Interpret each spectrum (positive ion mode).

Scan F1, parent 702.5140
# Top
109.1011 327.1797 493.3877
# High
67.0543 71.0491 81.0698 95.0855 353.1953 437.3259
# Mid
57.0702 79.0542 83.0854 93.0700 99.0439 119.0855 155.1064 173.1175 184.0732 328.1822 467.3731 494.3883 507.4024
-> Ranked ion formulas (unconfirmed): C38H72NO10+ (100% of fragment height). Assuming C38H72NO10+: main product ions: 507.4024 C31H55O5+, 493.3877 C30H53O5+, 467.3731 C28H51O5+, 437.3259 C26H45O5+, 353.1953 C19H29O6+, 327.1797 C17H27O6+, 173.1175 C9H17O3+, 155.1064 C9H15O2+, 119.0855 C9H11+, 109.1011 C8H13+, 99.0439 C5H7O2+, 95.0855 C7H11+, 93.0700 C7H9+, 83.0854 C6H11+, 81.0698 C6H9+, 79.0542 C6H7+, 71.0491 C4H7O+, 67.0543 C5H7+, 57.0702 C4H9+. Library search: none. CE 27.5.

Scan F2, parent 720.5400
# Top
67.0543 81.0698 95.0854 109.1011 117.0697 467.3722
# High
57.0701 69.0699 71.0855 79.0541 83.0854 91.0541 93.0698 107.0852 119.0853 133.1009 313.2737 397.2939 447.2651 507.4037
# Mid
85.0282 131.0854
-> Ranked ion formulas (unconfirmed): C42H74NO8+ (96% of fragment height). If right, neutral C42H73NO8, [M+H]+. Assuming C42H74NO8+: fragments: 507.4037 C31H55O5+, 467.3722 C28H51O5+, 397.2939 C23H41O5+, 313.2737 C19H37O3+, 133.1009 C10H13+, 131.0854 C10H11+, 119.0853 C9H11+, 117.0697 C9H9+, 109.1011 C8H13+, 107.0852 C8H11+, 95.0854 C7H11+, 93.0698 C7H9+, 91.0541 C7H7+, 85.0282 C4H5O2+, 83.0854 C6H11+, 81.0698 C6H9+, 79.0541 C6H7+, 71.0855 C5H11+, 69.0699 C5H9+, 67.0543 C5H7+, 57.0701 C4H9+. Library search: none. CE 27.5.

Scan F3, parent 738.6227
# Top
67.0543 [C5H7+] 81.0698 [C6H9+] 95.0854 [C7H11+] 109.1010 [C8H13+] 439.3411 [C26H47O5+]
# High
57.0701 [C4H9+] 69.0699 [C5H9+] 71.0855 [C5H11+] 79.0541 [C6H7+] 83.0854 [C6H11+] 91.0540 [C7H7+] 465.3549 493.3874 [C30H53O5+]
# Mid
55.0545 [C4H7+] 85.1010 [C6H13+] 93.0698 [C7H9+] 97.1011 [C7H13+] 117.0695 [C9H9+] 119.0855 [C9H11+] 121.1012 521.4200 [C32H57O5+] 549.4875 [C35H65O4+ (loss of C9H19NO3)]
-> Best ion formula, uncertain: C44H84NO7+. CE 27.5.

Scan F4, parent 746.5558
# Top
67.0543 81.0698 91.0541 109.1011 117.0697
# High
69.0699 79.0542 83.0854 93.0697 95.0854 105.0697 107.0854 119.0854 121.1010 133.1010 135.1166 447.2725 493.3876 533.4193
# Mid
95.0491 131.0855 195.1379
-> Ranked ion formulas (unconfirmed): C44H76NO8+ (100% of fragment height). If right, neutral C44H75NO8, [M+H]+. Assuming C44H76NO8+: peaks explained: 533.4193 C33H57O5+, 493.3876 C30H53O5+, 447.2725 C26H39O6+, 195.1379 C12H19O2+, 135.1166 C10H15+, 133.1010 C10H13+, 131.0855 C10H11+, 119.0854 C9H11+, 117.0697 C9H9+, 109.1011 C8H13+, 107.0854 C8H11+, 105.0697 C8H9+, 95.0854 C7H11+, 95.0491 C6H7O+, 93.0697 C7H9+, 91.0541 C7H7+, 83.0854 C6H11+, 81.0698 C6H9+, 79.0542 C6H7+, 69.0699 C5H9+, 67.0543 C5H7+. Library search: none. CE 27.5.

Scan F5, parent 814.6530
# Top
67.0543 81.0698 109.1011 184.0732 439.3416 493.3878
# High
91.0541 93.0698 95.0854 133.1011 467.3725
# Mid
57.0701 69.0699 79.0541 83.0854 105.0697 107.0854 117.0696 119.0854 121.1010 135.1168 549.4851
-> Small ions: 135.1168 C10H15+, 133.1011 C10H13+, 119.0854 C9H11+, 117.0696 C9H9+, 109.1011 C8H13+, 107.0854 C8H11+, 105.0697 C8H9+, 95.0854 C7H11+, 93.0698 C7H9+, 91.0541 C7H7+, 83.0854 C6H11+, 81.0698 C6H9+, 79.0541 C6H7+, 69.0699 C5H9+, 67.0543 C5H7+, 57.0701 C4H9+. Commonly read as 91.0541 (benzyl or tropylium), though other structures fit. No formula scored well. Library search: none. CE 27.5.

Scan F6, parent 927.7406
# Top
67.0543 [C5H7+] 74.0963 81.0698 [C6H9+] 95.0854 [C7H11+] 102.1275
# High
69.0699 [C5H9+] 79.0541 [C6H7+] 91.0541 [C7H7+] 93.0697 [C7H9+] 105.0699 [C8H9+] 107.0854 [C8H11+] 109.1009 [C8H13+] 119.0856 [C9H11+] 121.1010 927.7427 [precursor]
# Mid
75.0551 83.0854 [C6H11+] 97.1010 [C7H13+] 133.1010 [C10H13+] 135.1167 [C10H15+] 623.5016 645.4791
-> C59H100NaO6+; most likely C59H100O6 as [M+Na]+. No structure assigned. Likely class: Glycerolipids. (p = 0.90). CE 27.5.

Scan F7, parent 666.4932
# Top
109.1011 [C8H13+] 367.2111 [C20H31O6+]
# High
67.0543 [C5H7+] 81.0698 [C6H9+] 93.0698 [C7H9+] 437.3259 [C26H45O5+] 493.3881 [C30H53O5+ (loss of C8H15NO3)]
# Mid
69.0699 [C5H9+] 71.0491 [C4H7O+] 79.0542 [C6H7+] 83.0854 [C6H11+] 91.0541 [C7H7+] 95.0491 [C6H7O+] 95.0854 [C7H11+] 107.0854 [C8H11+] 111.0803 [C7H11O+] 139.0753 [C8H11O2+] 195.1379 [C12H19O2+] 368.2141 393.2253 477.3570 [C29H49O5+ (loss of C9H19NO3)] 533.4193 [C33H57O5+ (loss of C5H11NO3)]
-> C38H68NO8+; most likely C38H64O8 as [M+NH4]+. No structure assigned. (p = 0.84). CE 27.5.

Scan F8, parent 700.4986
# Top
67.0543 [C5H7+] 81.0698 [C6H9+] 109.1010 [C8H13+] 491.3718 [C30H51O5+]
# High
71.0492 [C4H7O+] 93.0699 [C7H9+] 95.0854 [C7H11+] 327.1796 [C17H27O6+] 367.2106 [C20H31O6+] 435.3131
# Mid
69.0699 [C5H9+] 79.0541 [C6H7+] 83.0855 [C6H11+] 91.0541 [C7H7+] 111.0803 [C7H11O+] 119.0852 [C9H11+] 121.1011 155.1063 [C9H15O2+] 173.1173 [C9H17O3+] 395.2430 [C22H35O6+] 437.3244 [C26H45O5+] 493.3892 [C30H53O5+]
-> Best ion formula, uncertain: C38H70NO10+. CE 27.5.

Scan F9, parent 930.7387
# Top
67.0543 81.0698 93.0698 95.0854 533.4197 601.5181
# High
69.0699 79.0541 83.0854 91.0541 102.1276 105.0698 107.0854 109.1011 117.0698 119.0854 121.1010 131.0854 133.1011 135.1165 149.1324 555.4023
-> Small ions: 149.1324 C11H17+, 135.1165 C10H15+, 133.1011 C10H13+, 131.0854 C10H11+, 119.0854 C9H11+, 117.0698 C9H9+, 109.1011 C8H13+, 107.0854 C8H11+, 105.0698 C8H9+, 102.1276 C6H16N+, 95.0854 C7H11+, 93.0698 C7H9+, 91.0541 C7H7+, 83.0854 C6H11+, 81.0698 C6H9+, 79.0541 C6H7+, 69.0699 C5H9+, 67.0543 C5H7+. Commonly read as 91.0541 (benzyl or tropylium), though other structures fit. No formula scored well. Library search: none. CE 27.5.

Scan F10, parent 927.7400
# Top
67.0544 [C5H7+] 74.0964 81.0699 [C6H9+] 95.0851 [C7H11+] 102.1275
# High
69.0698 [C5H9+] 79.0540 [C6H7+] 91.0539 [C7H7+] 93.0696 [C7H9+] 97.1008 [C7H13+] 105.0698 [C8H9+] 107.0854 [C8H11+] 109.1010 [C8H13+] 119.0851 [C9H11+] 121.1011 135.1164 [C10H15+] 623.4948 645.4812 927.7335 [precursor]
# Mid
83.0853 [C6H11+] 117.0693 [C9H9+] 133.1004 [C10H13+]
-> Best ion formula, uncertain: C59H100NaO6+. (p = 0.76). CE 27.5.

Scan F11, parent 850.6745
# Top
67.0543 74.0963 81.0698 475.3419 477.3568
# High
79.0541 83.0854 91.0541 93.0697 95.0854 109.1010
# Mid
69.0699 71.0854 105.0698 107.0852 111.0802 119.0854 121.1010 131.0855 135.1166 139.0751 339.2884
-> Small ions: 139.0751 C8H11O2+, 135.1166 C10H15+, 131.0855 C10H11+, 119.0854 C9H11+, 111.0802 C7H11O+, 109.1010 C8H13+, 107.0852 C8H11+, 105.0698 C8H9+, 95.0854 C7H11+, 93.0697 C7H9+, 91.0541 C7H7+, 83.0854 C6H11+, 81.0698 C6H9+, 79.0541 C6H7+, 74.0963 C4H12N+, 71.0854 C5H11+, 69.0699 C5H9+, 67.0543 C5H7+. Commonly read as 91.0541 (benzyl or tropylium), though other structures fit. No formula scored well. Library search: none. CE 27.5.

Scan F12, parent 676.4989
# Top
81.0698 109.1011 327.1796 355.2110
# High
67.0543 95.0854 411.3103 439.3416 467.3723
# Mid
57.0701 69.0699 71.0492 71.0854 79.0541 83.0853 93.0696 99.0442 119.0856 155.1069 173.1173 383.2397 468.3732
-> Ranked ion formulas (unconfirmed): C36H70NO10+ (93% of fragment height). Assuming C36H70NO10+: fragment formulas: 467.3723 C28H51O5+, 439.3416 C26H47O5+, 411.3103 C24H43O5+, 355.2110 C19H31O6+, 327.1796 C17H27O6+, 173.1173 C9H17O3+, 155.1069 C9H15O2+, 119.0856 C9H11+, 109.1011 C8H13+, 99.0442 C5H7O2+, 95.0854 C7H11+, 93.0696 C7H9+, 83.0853 C6H11+, 81.0698 C6H9+, 79.0541 C6H7+, 71.0854 C5H11+, 71.0492 C4H7O+, 69.0699 C5H9+, 67.0543 C5H7+, 57.0701 C4H9+. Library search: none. CE 27.5.

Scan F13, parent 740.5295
# Top
67.0543 [C5H7+] 81.0698 [C6H9+] 109.1010 [C8H13+]
# High
74.0963 [C4H12N+] 79.0540 [C6H7+] 83.0854 [C6H11+] 91.0541 [C7H7+] 93.0697 [C7H9+] 95.0854 [C7H11+] 367.2106 [C20H31O6+] 475.3439 491.3710 [C30H51O5+] 493.3893 [C30H53O5+]
# Mid
55.0545 [C4H7+] 57.0701 [C4H9+] 69.0699 [C5H9+] 107.0852 [C8H11+] 111.0804 [C7H11O+] 119.0851 [C9H11+] 407.2422 [C23H35O6+] 467.3694 494.3899
-> Best ion formula, uncertain: C41H74NO10+. (p = 0.53). CE 27.5.

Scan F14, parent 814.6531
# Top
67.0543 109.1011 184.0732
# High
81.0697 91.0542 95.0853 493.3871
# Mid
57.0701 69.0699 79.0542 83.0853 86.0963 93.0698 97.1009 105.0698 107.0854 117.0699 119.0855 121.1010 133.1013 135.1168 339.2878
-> Small ions: 135.1168 C10H15+, 133.1013 C10H13+, 119.0855 C9H11+, 117.0699 C9H9+, 109.1011 C8H13+, 107.0854 C8H11+, 105.0698 C8H9+, 97.1009 C7H13+, 95.0853 C7H11+, 93.0698 C7H9+, 91.0542 C7H7+, 86.0963 C5H12N+, 83.0853 C6H11+, 81.0697 C6H9+, 79.0542 C6H7+, 69.0699 C5H9+, 67.0543 C5H7+, 57.0701 C4H9+. Commonly read as 91.0542 (benzyl or tropylium), though other structures fit. No formula scored well. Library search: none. CE 27.5.

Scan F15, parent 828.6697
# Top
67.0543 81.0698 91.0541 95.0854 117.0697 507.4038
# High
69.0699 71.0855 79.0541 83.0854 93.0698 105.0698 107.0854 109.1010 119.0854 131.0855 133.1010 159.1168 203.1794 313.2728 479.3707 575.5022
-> Small ions: 159.1168 C12H15+, 133.1010 C10H13+, 131.0855 C10H11+, 119.0854 C9H11+, 117.0697 C9H9+, 109.1010 C8H13+, 107.0854 C8H11+, 105.0698 C8H9+, 95.0854 C7H11+, 93.0698 C7H9+, 91.0541 C7H7+, 83.0854 C6H11+, 81.0698 C6H9+, 79.0541 C6H7+, 71.0855 C5H11+, 69.0699 C5H9+, 67.0543 C5H7+. Commonly read as 91.0541 (benzyl or tropylium), though other structures fit. No formula scored well. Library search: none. CE 27.5.

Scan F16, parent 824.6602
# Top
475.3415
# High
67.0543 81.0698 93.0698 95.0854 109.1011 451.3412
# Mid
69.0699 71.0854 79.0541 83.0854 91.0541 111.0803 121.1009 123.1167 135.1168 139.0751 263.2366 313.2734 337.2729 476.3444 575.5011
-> Small ions: 139.0751 C8H11O2+, 135.1168 C10H15+, 111.0803 C7H11O+, 109.1011 C8H13+, 95.0854 C7H11+, 93.0698 C7H9+, 91.0541 C7H7+, 83.0854 C6H11+, 81.0698 C6H9+, 79.0541 C6H7+, 71.0854 C5H11+, 69.0699 C5H9+, 67.0543 C5H7+. Commonly read as 91.0541 (benzyl or tropylium), though other structures fit. No formula scored well. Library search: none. CE 27.5.

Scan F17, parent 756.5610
# Top
407.2421 [C23H35O6+]
# High
67.0543 [C5H7+] 109.1011 [C8H13+] 451.3413 [C27H47O5+] 467.3726 [C28H51O5+]
# Mid
57.0701 [C4H9+] 79.0541 [C6H7+] 81.0698 [C6H9+] 83.0854 [C6H11+] 91.0541 [C7H7+] 93.0698 [C7H9+] 95.0854 [C7H11+] 111.0802 [C7H11O+] 117.0697 [C9H9+] 133.1010 [C10H13+] 139.0753 [C8H11O2+] 269.1741 [C15H25O4+] 313.2729 [C19H37O3+] 383.2413 [C21H35O6+] 408.2451 491.3718 [C30H51O5+] 507.4044 [C31H55O5+]
-> C42H78NO10+; most likely C42H74O10 as [M+NH4]+. No structure assigned. (p = 0.89). CE 27.5.

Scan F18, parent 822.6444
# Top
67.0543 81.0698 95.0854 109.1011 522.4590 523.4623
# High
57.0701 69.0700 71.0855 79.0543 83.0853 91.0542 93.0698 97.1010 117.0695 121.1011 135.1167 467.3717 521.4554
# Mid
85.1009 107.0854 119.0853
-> Small ions: 135.1167 C10H15+, 119.0853 C9H11+, 117.0695 C9H9+, 109.1011 C8H13+, 107.0854 C8H11+, 97.1010 C7H13+, 95.0854 C7H11+, 93.0698 C7H9+, 91.0542 C7H7+, 85.1009 C6H13+, 83.0853 C6H11+, 81.0698 C6H9+, 79.0543 C6H7+, 71.0855 C5H11+, 69.0700 C5H9+, 67.0543 C5H7+, 57.0701 C4H9+. Commonly read as 91.0542 (benzyl or tropylium), though other structures fit. No formula scored well. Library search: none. CE 27.5.

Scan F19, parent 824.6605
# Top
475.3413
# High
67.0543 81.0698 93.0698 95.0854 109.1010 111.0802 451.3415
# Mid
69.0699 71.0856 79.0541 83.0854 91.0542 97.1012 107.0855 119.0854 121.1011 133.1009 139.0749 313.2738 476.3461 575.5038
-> Small ions: 133.1009 C10H13+, 119.0854 C9H11+, 111.0802 C7H11O+, 109.1010 C8H13+, 107.0855 C8H11+, 97.1012 C7H13+, 95.0854 C7H11+, 93.0698 C7H9+, 91.0542 C7H7+, 83.0854 C6H11+, 81.0698 C6H9+, 79.0541 C6H7+, 71.0856 C5H11+, 69.0699 C5H9+, 67.0543 C5H7+. Commonly read as 91.0542 (benzyl or tropylium), though other structures fit. No formula scored well. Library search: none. CE 27.5.

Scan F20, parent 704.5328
# Top
109.1011 [C8H13+] 355.2108 [C19H31O6+] 383.2421 [C21H35O6+] 439.3415 [C26H47O5+]
# High
67.0543 [C5H7+] 81.0698 [C6H9+] 467.3722 [C28H51O5+]
# Mid
57.0701 [C4H9+] 79.0542 [C6H7+] 83.0853 [C6H11+] 91.0540 [C7H7+] 93.0699 [C7H9+] 95.0855 [C7H11+] 119.0855 [C9H11+] 133.1011 [C10H13+] 155.1064 [C9H15O2+] 173.1169 [C9H17O3+] 229.1434 [C12H21O4+] 356.2163 407.2418 440.3430 491.3723
-> Best ion formula, uncertain: C38H74NO10+. CE 27.5.

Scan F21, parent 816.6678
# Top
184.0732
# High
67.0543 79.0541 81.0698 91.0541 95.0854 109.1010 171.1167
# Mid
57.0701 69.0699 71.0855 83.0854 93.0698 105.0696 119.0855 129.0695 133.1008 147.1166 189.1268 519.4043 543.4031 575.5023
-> Small ions: 171.1167 C13H15+, 147.1166 C11H15+, 133.1008 C10H13+, 129.0695 C10H9+, 119.0855 C9H11+, 109.1010 C8H13+, 105.0696 C8H9+, 95.0854 C7H11+, 93.0698 C7H9+, 91.0541 C7H7+, 83.0854 C6H11+, 81.0698 C6H9+, 79.0541 C6H7+, 71.0855 C5H11+, 69.0699 C5H9+, 67.0543 C5H7+, 57.0701 C4H9+. Commonly read as 91.0541 (benzyl or tropylium), though other structures fit. No formula scored well. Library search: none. CE 27.5.

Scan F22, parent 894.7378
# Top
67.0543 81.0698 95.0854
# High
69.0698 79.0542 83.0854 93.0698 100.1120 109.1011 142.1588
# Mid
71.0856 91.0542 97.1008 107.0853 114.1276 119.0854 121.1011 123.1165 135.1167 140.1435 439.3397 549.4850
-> Small ions: 142.1588 C9H20N+, 140.1435 C9H18N+, 135.1167 C10H15+, 119.0854 C9H11+, 114.1276 C7H16N+, 109.1011 C8H13+, 107.0853 C8H11+, 100.1120 C6H14N+, 97.1008 C7H13+, 95.0854 C7H11+, 93.0698 C7H9+, 91.0542 C7H7+, 83.0854 C6H11+, 81.0698 C6H9+, 79.0542 C6H7+, 71.0856 C5H11+, 69.0698 C5H9+, 67.0543 C5H7+. Commonly read as 91.0542 (benzyl or tropylium), though other structures fit. No formula scored well. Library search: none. CE 27.5.
